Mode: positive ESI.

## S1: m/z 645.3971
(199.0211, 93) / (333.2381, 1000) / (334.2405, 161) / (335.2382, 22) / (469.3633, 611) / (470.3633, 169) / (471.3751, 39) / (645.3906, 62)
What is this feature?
Ion C35H58NaO9+, likely [M+Na]+ of C35H58O9; structure open. This scan alone may not settle the call. Observed at 410 s.
Peaks:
- 469.3633: C29H50NaO3+
- 645.3906: C35H58NaO9+ (precursor)

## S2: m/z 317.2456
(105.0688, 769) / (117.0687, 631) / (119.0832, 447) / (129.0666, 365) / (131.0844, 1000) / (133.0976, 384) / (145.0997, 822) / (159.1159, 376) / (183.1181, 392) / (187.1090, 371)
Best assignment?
A weak lead: FA 20:4;O methyl ester, C21H34O3, [M+H-H2O]+. Observed at 415 s.
Peaks:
- 105.0688: C8H9+
- 117.0687: C9H9+
- 131.0844: C10H11+
- 145.0997: C11H13+
- 159.1159: C12H15+

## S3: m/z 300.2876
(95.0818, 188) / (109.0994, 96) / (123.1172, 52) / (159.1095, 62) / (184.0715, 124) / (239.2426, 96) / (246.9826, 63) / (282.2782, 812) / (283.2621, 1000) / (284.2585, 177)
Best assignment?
[M+H]+ of C18H37NO2; a weak lead is Palmitoylethanolamide, CCCCCCCCCCCCCCCC(=O)NCCO or something close to it. Observed at 403 s.
Chance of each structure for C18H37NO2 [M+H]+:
- Palmitoylethanolamide, CCCCCCCCCCCCCCCC(=O)NCCO, p=70%
- 2-aminoethyl hexadecanoate, CCCCCCCCCCCCCCCC(=O)OCCN, p=4%
- none of these, p=26%
Peaks:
- 109.0994: C8H13+
- 123.1172: C9H15+
- 282.2782: C18H36NO+ (H2O lost)
- 283.2621: C18H35O2+ (NH3 lost)
- 284.2585: C17H34NO2+ (CH4 lost)

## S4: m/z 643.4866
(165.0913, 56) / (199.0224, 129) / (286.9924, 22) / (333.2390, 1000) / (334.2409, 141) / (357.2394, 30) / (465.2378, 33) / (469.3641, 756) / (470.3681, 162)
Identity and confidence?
By mass alone: 165.0913 C10H13O2+. Candidate ion formulas, none certain: C35H67N2O8+, score 0.23. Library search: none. Observed at 409 s.

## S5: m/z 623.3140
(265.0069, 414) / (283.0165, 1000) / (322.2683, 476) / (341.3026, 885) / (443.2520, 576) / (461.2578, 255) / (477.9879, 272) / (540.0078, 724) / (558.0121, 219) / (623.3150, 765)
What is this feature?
Ion C27H53NaO12P+, likely [M+Na]+ of C27H53O12P; structure open. Observed at 402 s.
Peaks:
- 265.0069: C6H11NaO8P+
- 283.0165: C6H13NaO9P+
- 341.3026: C21H41O3+
- 443.2520: C21H41NaO6P+
- 623.3150: C27H53NaO12P+ (precursor)

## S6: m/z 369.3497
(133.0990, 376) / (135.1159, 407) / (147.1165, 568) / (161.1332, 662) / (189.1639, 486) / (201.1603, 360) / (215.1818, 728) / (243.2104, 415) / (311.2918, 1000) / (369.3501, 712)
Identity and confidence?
The ion is C27H45+. Observed at 404 s.

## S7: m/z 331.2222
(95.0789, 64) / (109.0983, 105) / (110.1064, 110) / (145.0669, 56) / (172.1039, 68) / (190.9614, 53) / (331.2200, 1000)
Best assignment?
The ion is C19H32NaO3+. This ion alone may not settle the call. Observed at 421 s.

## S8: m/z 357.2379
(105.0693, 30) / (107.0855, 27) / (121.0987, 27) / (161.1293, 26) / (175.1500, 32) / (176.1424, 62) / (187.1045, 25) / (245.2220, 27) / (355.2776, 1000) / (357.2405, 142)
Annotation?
Best ion formula, uncertain: C18H33N2O5+. This spectrum alone may not be enough to confirm it. Much of the strong signal is not assigned to this ion. Observed at 413 s.

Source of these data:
Source given for the study: animalia
Instrument: maXis
Preparation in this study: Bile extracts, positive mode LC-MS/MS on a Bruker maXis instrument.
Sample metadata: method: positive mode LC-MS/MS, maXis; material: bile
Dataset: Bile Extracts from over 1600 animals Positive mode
